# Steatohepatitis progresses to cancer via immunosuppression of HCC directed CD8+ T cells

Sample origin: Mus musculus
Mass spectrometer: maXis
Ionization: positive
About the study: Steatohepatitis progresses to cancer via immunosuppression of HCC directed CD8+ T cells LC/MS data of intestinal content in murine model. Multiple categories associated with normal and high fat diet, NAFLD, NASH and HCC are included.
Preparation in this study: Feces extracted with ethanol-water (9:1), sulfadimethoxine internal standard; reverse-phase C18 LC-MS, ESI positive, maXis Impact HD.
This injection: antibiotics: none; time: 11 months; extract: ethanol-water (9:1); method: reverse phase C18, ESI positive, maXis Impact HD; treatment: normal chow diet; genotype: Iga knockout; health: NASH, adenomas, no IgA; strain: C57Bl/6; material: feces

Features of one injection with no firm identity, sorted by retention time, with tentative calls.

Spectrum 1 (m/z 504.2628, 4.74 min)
strong (>30%): 353.2455 371.2614 [C21H39O3S+] 372.2622 411.2512 424.3088 [C24H42NO5+]
medium (5-30%): 97.9882 104.8502 139.0462 139.0733 177.1302 [C9H21OS+] 215.1345 221.1285 243.1782 [C14H27OS+] 277.1992 280.0912 281.0811 317.2192 321.2196 [C23H29O+] 339.1473 354.2476 363.6820 371.2239 389.2737 [C21H41O4S+] 406.2908 407.1832 413.2582 413.7203 424.2578 425.3184 429.2617 437.3176 443.1813 448.7852 469.3261 488.2705 501.3018
Result: Tentative composition C24H42NO8S+. Estimated probability 0.60.

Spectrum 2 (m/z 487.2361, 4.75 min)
strong (>30%): 371.2608 [C21H39O3S+]
medium (5-30%): 335.2349 353.2486 [C21H37O2S+] 372.2635 389.2732
weak (<5%): 145.0997 169.1053 199.1456 211.1508 221.1496 229.1557 259.1703 297.1888 354.2552 371.1616 373.2669 390.2699 472.3105 485.3428 487.2377 [C24H39O8S+ (precursor)]
Result: Tentative composition C24H39O8S+. Class: Steroids and steroid derivatives. A better scan would help confirm this. Estimated probability 0.78.
Possible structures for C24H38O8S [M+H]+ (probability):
CC(CCC(=O)O)C1CCC2C3C(OS(=O)(=O)O)CC4CC(=O)CCC4(C)C3CC(O)C12C, p=0.25
not listed, p=0.75

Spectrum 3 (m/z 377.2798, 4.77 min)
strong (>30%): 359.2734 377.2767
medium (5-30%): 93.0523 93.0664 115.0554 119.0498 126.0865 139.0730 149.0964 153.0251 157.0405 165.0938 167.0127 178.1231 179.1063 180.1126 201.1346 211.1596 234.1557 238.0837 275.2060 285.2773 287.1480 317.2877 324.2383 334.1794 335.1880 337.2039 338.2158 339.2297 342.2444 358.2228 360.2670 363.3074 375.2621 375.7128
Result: Tentative composition C22H37N2O3+. A better scan would help confirm this.

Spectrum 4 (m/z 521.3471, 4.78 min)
strong (>30%): 437.3088 [C29H41O3+] 455.3139 [C29H43O4+] 457.3355 [C29H45O4+] 467.3253 485.3280 [C30H45O5+] 498.4908 503.3344 [C30H47O6+]
medium (5-30%): 145.1042 158.0994 175.1494 [C13H19+] 187.1493 [C14H19+] 193.1580 [C13H21O+] 199.1461 [C15H19+] 201.1639 [C15H21+] 215.1459 219.1379 [C14H19O2+] 221.1571 321.9382 352.1529 391.3015 393.2772 [C27H37O2+] 393.2976 [C24H41O4+] 409.1019 409.3039 412.2912 419.2955 421.3168 [C22H45O7+] 438.3083 449.3138 456.3113 468.3183 473.3300 [C29H45O5+] 474.3678 486.3354 500.4856 501.3174
Result: Tentative composition C30H49O7+. Estimated probability 0.89.
Possible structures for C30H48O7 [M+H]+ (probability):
Platicodigenin, CC1(C)CCC2(C(=O)O)C(O)CC3(C)C(=CCC4C5(C)CC(O)C(O)C(CO)(CO)C5CCC43C)C2C1, p=0.15
CC1(C)CCC2(C(=O)O)CCC3(C)C(=CCC4C5(C)CC(O)C(O)C(CO)(CO)C5CCC43C)C2C1O, p=0.05
trachelosperogenin B, CC1CCC2(C(=O)O)CCC3(C)C(=CCC4C5(C)CC(O)C(O)C(CO)(CO)C5CCC43C)C2C1(C)O, p=0.03
not listed, p=0.77

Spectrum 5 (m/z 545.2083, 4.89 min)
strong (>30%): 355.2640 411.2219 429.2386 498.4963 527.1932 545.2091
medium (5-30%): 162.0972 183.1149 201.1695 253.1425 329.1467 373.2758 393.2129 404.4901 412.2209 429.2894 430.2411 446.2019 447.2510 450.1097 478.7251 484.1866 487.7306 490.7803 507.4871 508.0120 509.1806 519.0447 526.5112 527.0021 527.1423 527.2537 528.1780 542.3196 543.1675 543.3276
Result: Mass differences fit NH3 to 528.1780. No formula scored well. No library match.

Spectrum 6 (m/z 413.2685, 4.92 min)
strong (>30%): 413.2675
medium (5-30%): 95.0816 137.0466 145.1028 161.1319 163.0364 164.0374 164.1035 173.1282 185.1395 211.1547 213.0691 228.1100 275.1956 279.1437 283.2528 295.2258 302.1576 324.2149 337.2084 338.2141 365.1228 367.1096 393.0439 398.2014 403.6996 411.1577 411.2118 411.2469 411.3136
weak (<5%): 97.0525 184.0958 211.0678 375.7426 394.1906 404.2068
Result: Tentative composition C24H38NaO4+. A better scan would help confirm this.

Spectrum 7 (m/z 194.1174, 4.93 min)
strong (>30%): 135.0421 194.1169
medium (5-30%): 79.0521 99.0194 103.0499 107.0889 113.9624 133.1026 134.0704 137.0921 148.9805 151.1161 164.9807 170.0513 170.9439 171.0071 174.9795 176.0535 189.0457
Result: Ion formula C11H16NO2+; adduct and structure open. A better scan would help confirm this. Much of the strong signal is not assigned to this ion.

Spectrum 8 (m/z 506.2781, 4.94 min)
strong (>30%): 355.2618 373.2758 [C21H41O3S+] 408.3106 [C24H42NO4+]
medium (5-30%): 109.1027 [C8H13+] 119.0831 135.1139 157.1027 [C12H13+] 161.1289 164.0458 187.1498 300.9814 319.2372 325.0986 326.0435 355.2163 [C16H35O6S+] 356.2652 362.0907 371.2524 374.2757 [C20H40NO3S+] 403.0962 409.3175 413.2718 [C23H41O4S+] 415.2731 420.2321 426.3236 [C24H44NO5+] 441.3379 459.3565 467.3229 472.3545 483.2741 483.3268 489.1567 491.2338 491.6608 496.2696 504.2760
Result: Tentative composition C24H44NO8S+. Estimated probability 0.65.
